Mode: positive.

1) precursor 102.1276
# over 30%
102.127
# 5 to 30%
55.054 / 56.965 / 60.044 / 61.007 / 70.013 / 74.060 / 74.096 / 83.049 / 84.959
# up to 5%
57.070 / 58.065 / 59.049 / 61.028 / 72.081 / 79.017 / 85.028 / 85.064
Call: Ion formula C6H16N+; adduct and structure open. Elutes at 3.4 min.

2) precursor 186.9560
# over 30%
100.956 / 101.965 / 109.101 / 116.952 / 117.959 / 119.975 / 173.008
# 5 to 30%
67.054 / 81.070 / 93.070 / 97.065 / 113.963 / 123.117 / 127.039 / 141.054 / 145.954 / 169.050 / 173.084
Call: Reads as inorganic or metal-containing ion. Confidence 0.80. Elutes at 3.2 min.

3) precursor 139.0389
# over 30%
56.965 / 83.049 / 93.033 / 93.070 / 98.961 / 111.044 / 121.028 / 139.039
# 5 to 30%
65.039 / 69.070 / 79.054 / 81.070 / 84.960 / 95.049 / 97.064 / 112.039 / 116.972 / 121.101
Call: Ion formula C7H7O3+; adduct and structure open. Elutes at 3.3 min.

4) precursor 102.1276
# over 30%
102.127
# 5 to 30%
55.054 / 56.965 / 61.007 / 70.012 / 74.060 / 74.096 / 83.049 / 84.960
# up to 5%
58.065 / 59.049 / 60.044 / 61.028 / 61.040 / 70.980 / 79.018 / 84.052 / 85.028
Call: Ion formula C6H16N+; adduct and structure open. Elutes at 3.2 min.

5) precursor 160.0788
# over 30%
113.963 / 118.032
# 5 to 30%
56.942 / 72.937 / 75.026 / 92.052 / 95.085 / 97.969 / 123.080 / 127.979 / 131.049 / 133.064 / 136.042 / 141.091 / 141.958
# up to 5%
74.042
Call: Neutral losses: C3H6 to 118.032. Small ions: 95.085 C7H11+. Elutes at 3.3 min.

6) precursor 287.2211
# over 30%
69.070 [C5H9+] / 111.117 [C8H15+] / 119.086 [C9H11+]
# 5 to 30%
63.000 / 95.049 [C6H7O+] / 98.984 / 107.049 [C7H7O+] / 124.999 / 135.080 [C9H11O+]
# up to 5%
55.054 [C4H7+] / 93.013
Call: [M+H]+ of C16H30O4; best candidate, uncertain: 2,2,4-Trimethyl-1,3-pentadienol diisobutyrate, CC(C)C(=O)OCC(C)(C)C(OC(=O)C(C)C)C(C)C. Confidence 0.58. Elutes at 3.4 min.
Chance of each structure for C16H30O4 [M+H]+: 0.58 2,2,4-Trimethyl-1,3-pentadienol diisobutyrate, CC(C)C(=O)OCC(C)(C)C(OC(=O)C(C)C)C(C)C; 0.42 none of these

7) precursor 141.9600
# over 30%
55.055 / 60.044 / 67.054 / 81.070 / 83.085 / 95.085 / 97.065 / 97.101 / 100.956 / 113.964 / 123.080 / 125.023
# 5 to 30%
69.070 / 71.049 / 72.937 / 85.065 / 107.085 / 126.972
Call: No confident match or formula. Elutes at 3.2 min.

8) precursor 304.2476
# over 30%
69.070 [C5H9+] / 111.117 [C8H15+] / 286.219
# 5 to 30%
75.026 / 137.060 [C8H9O2+] / 171.099 / 177.055
# up to 5%
153.018 / 207.065 / 286.149
Call: [M+NH4]+ of C16H30O4, probably 2,2,4-Trimethyl-1,3-pentadienol diisobutyrate, CC(C)C(=O)OCC(C)(C)C(OC(=O)C(C)C)C(C)C. Confidence 0.85. Elutes at 3.3 min.
Chance of each structure for C16H30O4 [M+NH4]+: 0.85 2,2,4-Trimethyl-1,3-pentadienol diisobutyrate, CC(C)C(=O)OCC(C)(C)C(OC(=O)C(C)C)C(C)C; 0.15 none of these

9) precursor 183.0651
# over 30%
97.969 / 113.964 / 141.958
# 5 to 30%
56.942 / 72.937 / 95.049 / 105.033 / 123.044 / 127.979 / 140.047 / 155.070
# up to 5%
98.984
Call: Likely formula C9H10O4 ([M+H]+, ion C9H11O4+). Some main peaks are unassigned, so the spectrum may be mixed. Elutes at 3.3 min.

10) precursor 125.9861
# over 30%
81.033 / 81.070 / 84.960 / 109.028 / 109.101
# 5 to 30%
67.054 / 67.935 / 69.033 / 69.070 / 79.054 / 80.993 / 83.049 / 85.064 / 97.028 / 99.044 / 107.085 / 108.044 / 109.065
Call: No annotation. Elutes at 3.1 min.

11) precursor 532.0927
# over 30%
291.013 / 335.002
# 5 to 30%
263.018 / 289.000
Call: Formula candidates: C20H22NO16+ 0.81. Under C20H22NO16+: assigned ions: 291.013 C13H7O8+, 263.018 C12H7O7+. Elutes at 3.4 min.

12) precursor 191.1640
# over 30%
59.049 [C3H7O+]
# 5 to 30%
57.070 [C4H9+] / 73.065 [C4H9O+] / 101.060 [C5H9O2+ loss of C5H14O] / 105.963 / 149.953 / 174.055
Call: Likely formula C10H22O3 ([M+H]+, ion C10H23O3+). Confidence 0.80. Elutes at 3.3 min.
Chance of each structure for C10H22O3 [M+H]+: 0.18 1-(1-butoxypropan-2-yloxy)propan-2-ol, CCCCOCC(C)OCC(C)O; 0.05 2-(2-butoxypropoxy)propan-1-ol, CCCCOC(C)COC(C)CO; 0.77 none of these

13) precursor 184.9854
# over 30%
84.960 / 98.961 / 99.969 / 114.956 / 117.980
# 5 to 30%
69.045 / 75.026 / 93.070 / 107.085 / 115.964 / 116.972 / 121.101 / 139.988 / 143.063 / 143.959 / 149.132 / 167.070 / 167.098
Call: Reads as inorganic or metal-containing ion. Confidence 0.80. Elutes at 3.2 min.

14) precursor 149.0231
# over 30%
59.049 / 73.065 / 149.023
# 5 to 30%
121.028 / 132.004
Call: Best ion formula, uncertain: C8H5O3+. A better scan would help confirm this. Some main peaks are unassigned, so the spectrum may be mixed. Elutes at 3.4 min.

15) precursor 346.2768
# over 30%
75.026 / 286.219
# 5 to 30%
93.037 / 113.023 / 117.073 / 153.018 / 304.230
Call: Neutral losses: C3H6 to 304.230. Small ions: 113.023 C5H5O3+. Formula candidates: C19H40NO2S+ 0.26. Elutes at 3.3 min.

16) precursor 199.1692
# over 30%
69.070 [C5H9+] / 111.117 [C8H15+ loss of C4H8O2]
# 5 to 30%
55.054 [C4H7+] / 74.096 / 83.085 [C6H11+] / 95.049 [C6H7O+] / 95.085 [C7H11+] / 96.961 / 114.971 / 117.934 / 126.091 / 128.950 / 139.039 / 140.047 / 154.086 / 158.960
# up to 5%
67.054 [C5H7+] / 181.086
Call: Ion formula C12H23O2+; adduct and structure open. A better scan would help confirm this. Confidence 0.97. Elutes at 3.2 min.
Chance of each structure for C12H22O2 [M+H]+: 0.09 5-Dodecanolide, CCCCCCCC1CCCC(=O)O1; 0.07 Citronellyl acetate, CC(=O)OCCC(C)CCC=C(C)C; 0.05 10-Methylundecan-5-olide, CC(C)CCCCC1CCCC(=O)O1; 0.04 7-Hexyloxepan-2-one, CCCCCCC1CCCCC(=O)O1; 0.75 none of these

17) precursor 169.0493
# over 30%
93.070 / 95.013 [C5H3O2+ loss of C3H6O2] / 107.085 / 107.960 / 123.117 / 128.950 / 133.101 / 141.055 [C7H9O3+ loss of CO] / 151.039 [C8H7O3+ loss of H2O] / 169.049 [precursor]
# 5 to 30%
81.070 [C6H9+ loss of C2O4] / 95.085 / 109.028 [C6H5O2+ loss of C2H4O2] / 109.065 / 109.101 / 125.060 [C7H9O2+ loss of CO2] / 151.112 / 155.033 [C7H7O4+ loss of CH2]
Call: Likely formula C8H8O4 ([M+H]+, ion C8H9O4+). Confidence 0.95. Elutes at 3.3 min.
Chance of each structure for C8H8O4 [M+H]+: 0.16 2,6-Dimethoxyquinone, COC1=CC(=O)C=C(OC)C1=O; 0.10 2,5-Dimethoxy-1,4-benzoquinone, COC1=CC(=O)C(OC)=CC1=O; 0.04 4,5-dimethoxycyclohexa-3,5-diene-1,2-dione, COC1=CC(=O)C(=O)C=C1OC; 0.04 3,5-dimethoxycyclohexa-3,5-diene-1,2-dione, COC1=CC(=O)C(=O)C(OC)=C1; 0.66 none of these

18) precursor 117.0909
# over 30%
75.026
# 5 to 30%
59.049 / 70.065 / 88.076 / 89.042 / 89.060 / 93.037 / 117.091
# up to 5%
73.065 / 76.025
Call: Ion formula C6H13O2+; adduct and structure open. A better scan would help confirm this. Some main peaks are unassigned, so the spectrum may be mixed. Elutes at 3.2 min.

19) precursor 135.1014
# over 30%
73.065 [C4H9O+ from *CCOCC]
# 5 to 30%
89.060 [C4H9O2+ loss of C2H6O]
Call: [M+H]+ of C6H14O3, probably 2-(2-Ethoxyethoxy)ethanol, CCOCCOCCO. Confidence 0.80. Elutes at 3.3 min.
Chance of each structure for C6H14O3 [M+H]+: 0.80 2-(2-Ethoxyethoxy)ethanol, CCOCCOCCO; 0.20 none of these

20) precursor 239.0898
# over 30%
105.033 [C7H5O+] / 163.075 [C10H11O2+ loss of H5NaO3]
# 5 to 30%
59.049 [C3H7O+] / 91.054 [C7H7+] / 147.044 [C9H7O2+ loss of CH9NaO3] / 149.059 [C9H9O2+ loss of CH7NaO3] / 151.039 [C8H7O3+ loss of C2H9NaO2] / 177.055 / 179.034 / 192.102 / 221.082 / 239.090 [precursor]
# up to 5%
103.075 [C5H11O2+]
Call: Best ion formula, uncertain: C10H16NaO5+. Another ion of the same compound would help confirm this. Confidence 0.78. Elutes at 3.3 min.

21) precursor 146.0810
# over 30%
100.075 [C5H10NO+ loss of CH2O2] / 101.060 [C5H9O2+ loss of CH3NO] / 105.954 / 146.081 [precursor]
# 5 to 30%
55.054 [C4H7+ loss of C2H5NO3] / 69.033 [C4H5O+ loss of C2H7NO2] / 73.065 [C4H9O+ loss of C2H3NO2] / 82.065 [C5H8N+ loss of CH2O2 + H2O] / 83.049 [C5H7O+ loss of CH5NO2] / 85.028 [C4H5O2+ loss of C2H7NO] / 103.955 / 104.008 / 111.044 [C6H7O2+ loss of H2O + NH3] / 122.019 / 123.964 / 124.015 / 128.070 [C6H10NO2+ loss of H2O] / 128.951
Call: Likely formula C6H11NO3 ([M+H]+, ion C6H12NO3+). Confidence 0.89. Elutes at 3.1 min.
Chance of each structure for C6H11NO3 [M+H]+: 0.04 CN1CC(O)CC1C(=O)O; 0.04 O=C(O)C1CCC(O)CN1; 0.03 O=C(O)C1CC(O)CCN1; 0.89 none of these

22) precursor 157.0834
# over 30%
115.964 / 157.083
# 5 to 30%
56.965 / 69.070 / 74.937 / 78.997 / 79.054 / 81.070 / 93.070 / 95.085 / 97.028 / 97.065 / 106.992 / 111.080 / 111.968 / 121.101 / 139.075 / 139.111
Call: Best ion formula, uncertain: C6H14NaO3+. Another ion of the same compound would help confirm this. Elutes at 3.3 min.

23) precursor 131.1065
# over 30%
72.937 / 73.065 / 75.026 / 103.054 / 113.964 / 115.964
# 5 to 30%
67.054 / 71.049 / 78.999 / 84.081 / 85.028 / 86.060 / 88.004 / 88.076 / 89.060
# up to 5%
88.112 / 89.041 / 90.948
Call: Small ions: 89.060 C4H9O2+, 88.076 C4H10NO+, 86.060 C4H8NO+, 84.081 C5H10N+. Elutes at 3.1 min.

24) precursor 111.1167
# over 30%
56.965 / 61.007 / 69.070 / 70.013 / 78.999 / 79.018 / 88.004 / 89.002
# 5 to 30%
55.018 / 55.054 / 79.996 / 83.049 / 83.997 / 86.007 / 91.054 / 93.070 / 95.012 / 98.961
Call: Ion formula C8H15+; adduct and structure open. May be an in-source fragment. Some main peaks are unassigned, so the spectrum may be mixed. Elutes at 3.3 min.

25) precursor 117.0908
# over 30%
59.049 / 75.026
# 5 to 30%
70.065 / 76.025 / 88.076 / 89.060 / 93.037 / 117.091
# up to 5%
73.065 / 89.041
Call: Ion formula C6H13O2+; adduct and structure open. A better scan would help confirm this. Some main peaks are unassigned, so the spectrum may be mixed. Elutes at 3.4 min.

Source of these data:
Listed for the study as a whole: Bacteria, Fungi
Acquired on: Q Exactive Plus
Method: reverse phase LC-MS/MS, Q Exactive Plus
Material: wood shavings extract
Extract: 50% methanol soak
Dataset: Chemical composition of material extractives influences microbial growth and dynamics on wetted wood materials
